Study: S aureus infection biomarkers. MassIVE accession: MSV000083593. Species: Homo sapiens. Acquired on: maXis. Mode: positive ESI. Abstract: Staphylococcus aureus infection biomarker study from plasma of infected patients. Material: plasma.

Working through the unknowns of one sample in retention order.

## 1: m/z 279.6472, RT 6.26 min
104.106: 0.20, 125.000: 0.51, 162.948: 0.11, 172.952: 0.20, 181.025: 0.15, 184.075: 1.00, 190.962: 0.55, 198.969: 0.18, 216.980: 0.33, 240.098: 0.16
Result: No confident match or formula.

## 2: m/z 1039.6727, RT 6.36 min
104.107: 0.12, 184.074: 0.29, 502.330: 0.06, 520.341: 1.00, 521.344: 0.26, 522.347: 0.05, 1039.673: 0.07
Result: Best ion formula, uncertain: C52H101N2O14P2+. Some main peaks are unassigned, so the spectrum may be mixed.

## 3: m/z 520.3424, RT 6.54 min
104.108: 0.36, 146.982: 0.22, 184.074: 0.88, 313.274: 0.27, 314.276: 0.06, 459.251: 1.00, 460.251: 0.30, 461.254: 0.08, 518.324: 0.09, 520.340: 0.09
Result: The ion is C26H51NO7P+. A better scan would help confirm this. Some main peaks are unassigned, so the spectrum may be mixed.

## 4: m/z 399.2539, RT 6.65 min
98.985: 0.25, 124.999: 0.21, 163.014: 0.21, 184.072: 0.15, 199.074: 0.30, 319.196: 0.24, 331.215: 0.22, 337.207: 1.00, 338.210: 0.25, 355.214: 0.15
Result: Best ion formula, uncertain: C18H40O7P+. A better scan would help confirm this. Some main peaks are unassigned, so the spectrum may be mixed.

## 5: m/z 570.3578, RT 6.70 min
104.109: 0.19 C5H14NO+, 125.001: 0.06, 146.983: 0.04, 184.074: 1.00, 185.072: 0.03, 186.079: 0.04, 258.112: 0.04, 509.267: 0.24, 510.269: 0.07, 511.269: 0.04
Result: Likely the lipid LPC 22:5 (C30H52NO7P, [M+H]+).

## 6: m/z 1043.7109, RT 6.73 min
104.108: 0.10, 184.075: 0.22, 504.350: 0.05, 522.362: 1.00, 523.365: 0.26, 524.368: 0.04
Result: The ion is C52H105N2O14P2+. Some main peaks are unassigned, so the spectrum may be mixed.

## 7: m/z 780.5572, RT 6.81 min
146.983: 0.47, 184.075: 1.00, 575.509: 0.12 C37H67O4+, 597.489: 0.23, 598.490: 0.09, 599.503: 0.06, 721.479: 0.16 C39H71NaO8P+, 722.489: 0.07, 723.492: 0.06 C39H73NaO8P+, 780.551: 0.17 C42H80NNaO8P+ precursor
Result: Best ion formula, uncertain: C42H80NNaO8P+. Class: Glycerophospholipids.

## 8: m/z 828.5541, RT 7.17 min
146.984: 0.32 C4H4O4P+, 184.075: 1.00, 502.333: 0.05, 624.513: 0.05, 645.489: 0.44, 646.497: 0.18, 647.495: 0.06, 769.485: 0.25 C43H71NaO8P+, 770.481: 0.07 C42H70NNaO8P+, 828.563: 0.17
Result: Best ion formula, uncertain: C46H80NNaO8P+. Class: Glycerophospholipids.
